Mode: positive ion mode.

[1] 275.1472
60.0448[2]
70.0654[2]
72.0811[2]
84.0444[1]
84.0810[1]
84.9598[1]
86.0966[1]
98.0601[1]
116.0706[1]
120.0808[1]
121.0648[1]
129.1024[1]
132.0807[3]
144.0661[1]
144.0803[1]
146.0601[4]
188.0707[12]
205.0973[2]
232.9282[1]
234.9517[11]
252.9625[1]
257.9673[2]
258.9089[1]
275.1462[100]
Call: Small ions: 132.0807 C9H10N+, 129.1024 C6H13N2O+, 121.0648 C8H9O+, 98.0601 C5H8NO+, 86.0966 C5H12N+, 72.0811 C4H10N+, 70.0654 C4H8N+, 60.0448 C2H6NO+. RT 1.9 min.

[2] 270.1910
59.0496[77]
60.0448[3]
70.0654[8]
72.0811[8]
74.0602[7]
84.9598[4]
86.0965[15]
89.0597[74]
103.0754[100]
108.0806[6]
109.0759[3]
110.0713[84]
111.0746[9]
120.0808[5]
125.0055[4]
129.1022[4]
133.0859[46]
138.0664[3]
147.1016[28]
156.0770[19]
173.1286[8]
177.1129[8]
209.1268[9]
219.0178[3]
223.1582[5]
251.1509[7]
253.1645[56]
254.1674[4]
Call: [M+NH4]+ of C11H24O6, probably 2,5,8,11,14-Pentaoxahexadecan-16-ol, COCCOCCOCCOCCOCCO. RT 1.9 min.
Ranked candidates for C11H24O6 [M+NH4]+: 0.88 2,5,8,11,14-Pentaoxahexadecan-16-ol, COCCOCCOCCOCCOCCO; 0.12 not listed
Fragment ions: m/z 59.0496 C3H7O+; m/z 89.0597 C4H9O2+; m/z 103.0754 C5H11O2+ (*CCOCCOC); m/z 147.1016 C7H15O3+ (*CCOCCOCCOC); m/z 177.1129 C8H17O4+; m/z 253.1645 C11H25O6+

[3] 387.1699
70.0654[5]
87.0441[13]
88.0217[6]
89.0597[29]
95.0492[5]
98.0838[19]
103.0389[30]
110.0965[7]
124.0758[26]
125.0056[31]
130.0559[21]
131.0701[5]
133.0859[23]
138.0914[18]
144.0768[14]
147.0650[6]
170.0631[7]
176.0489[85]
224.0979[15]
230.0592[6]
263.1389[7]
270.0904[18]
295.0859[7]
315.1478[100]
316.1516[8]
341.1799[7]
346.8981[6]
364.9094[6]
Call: Small ions: 144.0768 C5H10N3O2+, 138.0914 C8H12NO+, 131.0701 C6H11O3+, 124.0758 C7H10NO+, 110.0965 C7H12N+, 103.0389 C4H7O3+, 89.0597 C4H9O2+, 87.0441 C4H7O2+, 70.0654 C4H8N+. Possible markers: 89.0597 (polyethylene glycol unit). RT 1.9 min.

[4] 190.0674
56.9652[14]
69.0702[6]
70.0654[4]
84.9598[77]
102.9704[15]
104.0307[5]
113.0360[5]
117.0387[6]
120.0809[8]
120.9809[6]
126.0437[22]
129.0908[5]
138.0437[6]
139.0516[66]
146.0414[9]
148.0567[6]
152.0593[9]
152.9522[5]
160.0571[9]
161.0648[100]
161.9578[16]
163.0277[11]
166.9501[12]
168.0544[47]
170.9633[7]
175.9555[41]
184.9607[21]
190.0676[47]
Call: Unassigned. RT 1.9 min.

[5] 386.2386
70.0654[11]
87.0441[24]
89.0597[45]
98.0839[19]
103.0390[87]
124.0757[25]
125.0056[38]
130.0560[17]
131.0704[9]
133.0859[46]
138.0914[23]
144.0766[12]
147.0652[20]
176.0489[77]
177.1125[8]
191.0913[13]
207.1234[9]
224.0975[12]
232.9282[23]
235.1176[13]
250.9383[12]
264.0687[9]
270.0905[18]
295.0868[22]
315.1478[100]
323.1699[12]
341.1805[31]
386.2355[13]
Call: The ion is C16H36NO9+. This scan alone may not settle the call. RT 2.0 min.

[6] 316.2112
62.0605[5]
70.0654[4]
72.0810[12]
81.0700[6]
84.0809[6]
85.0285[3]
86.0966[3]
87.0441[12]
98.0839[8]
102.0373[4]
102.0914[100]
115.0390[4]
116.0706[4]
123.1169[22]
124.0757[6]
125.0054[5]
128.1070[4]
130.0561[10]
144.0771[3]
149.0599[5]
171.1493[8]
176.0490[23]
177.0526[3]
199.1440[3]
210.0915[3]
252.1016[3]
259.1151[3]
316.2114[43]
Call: Best ion formula, uncertain: C16H30NO5+. RT 2.0 min.
Ranked candidates for C16H29NO5 [M+H]+: 0.22 COC(=O)CCC(=O)OCCN1C(C)(C)CC(O)CC1(C)C; 0.09 CC1(C)CC(OC(=O)CCCC(=O)O)CC(C)(C)N1CCO (in silico); 0.06 C=C(CC(=O)OC)OOCCN1C(C)(C)CC(O)CC1(C)C; 0.63 not listed
Fragment ions: m/z 62.0605 C2H8NO+; m/z 70.0654 C4H8N+; m/z 72.0810 C4H10N+; m/z 81.0700 C6H9+; m/z 84.0809 C5H10N+; m/z 87.0441 C4H7O2+; m/z 102.0914 C5H12NO+; m/z 115.0390 C5H7O3+; m/z 123.1169 C9H15+; m/z 124.0757 C7H10NO+; m/z 149.0599 C9H9O2+; m/z 316.2114 precursor

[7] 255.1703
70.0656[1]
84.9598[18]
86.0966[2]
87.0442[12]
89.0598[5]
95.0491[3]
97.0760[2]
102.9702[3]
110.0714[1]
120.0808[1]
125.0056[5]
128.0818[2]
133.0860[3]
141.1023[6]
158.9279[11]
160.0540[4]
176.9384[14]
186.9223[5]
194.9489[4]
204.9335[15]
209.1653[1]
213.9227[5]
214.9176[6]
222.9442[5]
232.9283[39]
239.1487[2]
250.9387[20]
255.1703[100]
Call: Best ion formula, uncertain: C13H23N2O3+. This scan alone may not settle the call. Much of the strong signal is not assigned to this ion. RT 2.0 min.

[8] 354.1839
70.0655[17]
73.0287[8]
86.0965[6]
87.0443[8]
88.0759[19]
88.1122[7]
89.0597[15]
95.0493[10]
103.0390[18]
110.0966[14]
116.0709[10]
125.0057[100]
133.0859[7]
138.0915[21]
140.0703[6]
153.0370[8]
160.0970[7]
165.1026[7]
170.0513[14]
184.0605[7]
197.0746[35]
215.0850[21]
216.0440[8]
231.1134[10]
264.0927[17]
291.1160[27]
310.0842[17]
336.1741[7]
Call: Best ion formula, uncertain: C17H28N3O3S+. RT 2.0 min.
Fragment ions: m/z 70.0655 C4H8N+; m/z 73.0287 C3H5O2+; m/z 86.0965 C5H12N+; m/z 87.0443 C4H7O2+; m/z 88.0759 C4H10NO+; m/z 88.1122 C5H14N+; m/z 95.0493 C6H7O+; m/z 103.0390 C4H7O3+; m/z 110.0966 C7H12N+; m/z 116.0709 C5H10NO2+; m/z 125.0057 C6H5OS+; m/z 138.0915 C8H12NO+; m/z 140.0703 C7H10NO2+; m/z 153.0370 C8H9OS+; m/z 160.0970 C7H14NO3+; m/z 165.1026 C9H13N2O+; m/z 170.0513 C7H10N2OS+•; m/z 197.0746 C9H13N2OS+; m/z 215.0850 C9H15N2O2S+; m/z 216.0440 C7H10N3O3S+; m/z 231.1134 C13H15N2O2+; m/z 264.0927 C13H16N2O2S+•; m/z 291.1160 C15H19N2O2S+; m/z 336.1741 C17H26N3O2S+

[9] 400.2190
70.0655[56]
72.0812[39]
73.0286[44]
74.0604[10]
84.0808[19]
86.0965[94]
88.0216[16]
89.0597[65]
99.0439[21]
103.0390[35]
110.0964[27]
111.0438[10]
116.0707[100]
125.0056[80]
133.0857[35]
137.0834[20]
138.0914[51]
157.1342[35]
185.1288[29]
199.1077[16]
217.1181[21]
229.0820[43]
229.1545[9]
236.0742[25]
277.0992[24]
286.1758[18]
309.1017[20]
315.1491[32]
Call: Best ion formula, uncertain: C17H30N5O6+. This scan alone may not settle the call. RT 2.0 min.
Fragment ions: m/z 70.0655 C4H8N+; m/z 72.0812 C4H10N+; m/z 73.0286 C3H5O2+; m/z 74.0604 C3H8NO+; m/z 84.0808 C5H10N+; m/z 86.0965 C5H12N+; m/z 89.0597 C4H9O2+; m/z 99.0439 C5H7O2+; m/z 103.0390 C4H7O3+; m/z 110.0964 C7H12N+; m/z 111.0438 C6H7O2+; m/z 116.0707 C5H10NO2+; m/z 137.0834 C8H11NO+•; m/z 138.0914 C8H12NO+; m/z 157.1342 C8H17N2O+; m/z 185.1288 C9H17N2O2+; m/z 199.1077 C9H15N2O3+; m/z 217.1181 C9H17N2O4+; m/z 229.0820 C9H13N2O5+; m/z 229.1545 C11H21N2O3+; m/z 286.1758 C13H24N3O4+

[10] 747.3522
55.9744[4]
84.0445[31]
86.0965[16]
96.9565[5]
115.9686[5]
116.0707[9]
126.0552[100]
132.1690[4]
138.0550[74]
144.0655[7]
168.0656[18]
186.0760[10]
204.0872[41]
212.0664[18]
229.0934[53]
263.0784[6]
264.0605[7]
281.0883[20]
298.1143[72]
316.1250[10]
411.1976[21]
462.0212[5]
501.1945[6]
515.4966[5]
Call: Small ions: 168.0656 C8H10NO3+, 144.0655 C6H10NO3+, 138.0550 C7H8NO2+, 126.0552 C6H8NO2+, 116.0707 C5H10NO2+, 86.0965 C5H12N+, 84.0445 C4H6NO+. Possible markers: 86.0965 (leucine or isoleucine immonium), 84.0445 (glutamate or glutamine fragment). RT 2.0 min.

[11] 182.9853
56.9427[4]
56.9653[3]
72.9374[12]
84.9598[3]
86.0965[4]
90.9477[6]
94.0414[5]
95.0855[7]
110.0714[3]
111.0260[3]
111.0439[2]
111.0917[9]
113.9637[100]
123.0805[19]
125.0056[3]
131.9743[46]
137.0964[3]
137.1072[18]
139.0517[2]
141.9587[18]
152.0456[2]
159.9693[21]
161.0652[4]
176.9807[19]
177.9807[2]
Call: Likely inorganic or metal-containing ion. RT 2.0 min.

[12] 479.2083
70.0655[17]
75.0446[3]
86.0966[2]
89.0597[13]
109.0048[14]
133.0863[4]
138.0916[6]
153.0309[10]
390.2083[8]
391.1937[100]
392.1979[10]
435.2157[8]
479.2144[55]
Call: Small ions: 138.0916 C8H12NO+, 89.0597 C4H9O2+, 70.0655 C4H8N+. Possible markers: 70.0655 (proline immonium). RT 2.0 min.

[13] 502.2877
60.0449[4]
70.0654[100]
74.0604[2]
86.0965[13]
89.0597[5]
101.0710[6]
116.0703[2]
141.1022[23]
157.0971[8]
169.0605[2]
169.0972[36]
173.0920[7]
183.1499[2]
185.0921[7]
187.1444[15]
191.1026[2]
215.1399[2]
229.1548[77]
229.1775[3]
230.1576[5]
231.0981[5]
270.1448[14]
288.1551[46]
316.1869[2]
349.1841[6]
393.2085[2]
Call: C22H40N5O8+; most likely C22H39N5O8 as [M+H]+. No structure assigned. This scan alone may not settle the call. RT 2.0 min.
Ranked candidates for C22H39N5O8 [M+H]+: 0.11 CC(C)C(NC(=O)C(N)CO)C(=O)NC(C(=O)NC(C(=O)N1CCCC1C(=O)O)C(C)O)C(C)C; 0.89 not listed
Fragment ions: m/z 60.0449 C2H6NO+; m/z 70.0654 C4H8N+; m/z 86.0965 C5H12N+; m/z 89.0597 C4H9O2+; m/z 101.0710 C4H9N2O+; m/z 141.1022 C7H13N2O+; m/z 157.0971 C7H13N2O2+; m/z 169.0972 C8H13N2O2+; m/z 173.0920 C7H13N2O3+; m/z 185.0921 C8H13N2O3+; m/z 187.1444 C9H19N2O2+; m/z 229.1548 C11H21N2O3+; m/z 231.0981 C9H15N2O5+; m/z 270.1448 C12H20N3O4+; m/z 288.1551 C12H22N3O5+

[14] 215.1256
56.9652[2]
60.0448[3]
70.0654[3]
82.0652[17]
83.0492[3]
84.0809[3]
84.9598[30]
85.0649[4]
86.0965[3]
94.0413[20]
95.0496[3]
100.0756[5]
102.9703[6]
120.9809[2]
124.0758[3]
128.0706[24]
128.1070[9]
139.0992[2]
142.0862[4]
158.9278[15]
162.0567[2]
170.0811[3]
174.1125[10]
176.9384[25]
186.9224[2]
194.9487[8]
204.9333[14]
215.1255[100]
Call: Likely inorganic or metal-containing ion. This scan alone may not settle the call. RT 2.0 min.

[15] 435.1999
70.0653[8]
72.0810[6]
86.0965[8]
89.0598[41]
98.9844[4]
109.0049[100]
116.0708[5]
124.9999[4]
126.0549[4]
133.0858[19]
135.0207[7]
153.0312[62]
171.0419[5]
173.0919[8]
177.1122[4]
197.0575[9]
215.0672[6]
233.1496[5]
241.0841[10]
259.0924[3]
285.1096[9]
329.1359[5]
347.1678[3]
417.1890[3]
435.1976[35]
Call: Small ions: 173.0919 C7H13N2O3+, 116.0708 C5H10NO2+, 89.0598 C4H9O2+, 86.0965 C5H12N+, 72.0810 C4H10N+, 70.0653 C4H8N+. Possible markers: 89.0598 (polyethylene glycol unit). RT 2.0 min.

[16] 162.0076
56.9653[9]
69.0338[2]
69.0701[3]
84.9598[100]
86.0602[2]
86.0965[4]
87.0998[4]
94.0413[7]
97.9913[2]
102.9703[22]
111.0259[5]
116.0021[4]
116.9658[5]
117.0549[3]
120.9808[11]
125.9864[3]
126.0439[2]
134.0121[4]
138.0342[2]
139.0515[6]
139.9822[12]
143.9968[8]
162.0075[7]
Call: Likely metal adduct ion. RT 2.0 min.

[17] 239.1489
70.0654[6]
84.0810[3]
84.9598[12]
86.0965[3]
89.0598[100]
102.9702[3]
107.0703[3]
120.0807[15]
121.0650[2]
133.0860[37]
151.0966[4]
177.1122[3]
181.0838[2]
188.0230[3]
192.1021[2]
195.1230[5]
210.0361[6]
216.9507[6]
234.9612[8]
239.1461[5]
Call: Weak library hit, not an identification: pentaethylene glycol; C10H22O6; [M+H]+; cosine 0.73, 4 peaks. Formula candidates: C10H23O6+, score 0.35. Small ions: 120.0807 C8H10N+, 89.0598 C4H9O2+, 70.0654 C4H8N+. Possible markers: 89.0598 (polyethylene glycol unit). RT 2.0 min.

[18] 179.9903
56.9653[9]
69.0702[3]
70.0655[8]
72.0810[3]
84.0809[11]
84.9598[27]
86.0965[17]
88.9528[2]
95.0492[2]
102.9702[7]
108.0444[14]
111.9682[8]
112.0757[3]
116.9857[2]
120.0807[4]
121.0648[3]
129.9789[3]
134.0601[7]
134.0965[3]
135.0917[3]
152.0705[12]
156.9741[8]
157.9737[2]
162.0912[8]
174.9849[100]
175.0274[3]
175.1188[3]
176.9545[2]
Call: No annotation. RT 2.0 min.

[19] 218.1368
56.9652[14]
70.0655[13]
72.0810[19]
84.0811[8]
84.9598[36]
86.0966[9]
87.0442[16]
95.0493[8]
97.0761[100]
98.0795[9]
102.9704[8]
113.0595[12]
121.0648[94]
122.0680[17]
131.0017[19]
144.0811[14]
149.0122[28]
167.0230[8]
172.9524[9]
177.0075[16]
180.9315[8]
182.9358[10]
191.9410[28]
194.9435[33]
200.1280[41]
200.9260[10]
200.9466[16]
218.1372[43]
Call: Best ion formula, uncertain: C13H17N2O+. What was isolated is the M+1 isotope of that ion. RT 2.0 min.

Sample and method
Organism or sample type: Homo sapiens
MS platform: Q Exactive
Study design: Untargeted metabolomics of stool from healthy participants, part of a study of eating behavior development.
Material: stool
Extract: ethanol-water (9:1)
Method: C18 RP-UHPLC, Q Exactive, positive mode
Clinical group: healthy
Data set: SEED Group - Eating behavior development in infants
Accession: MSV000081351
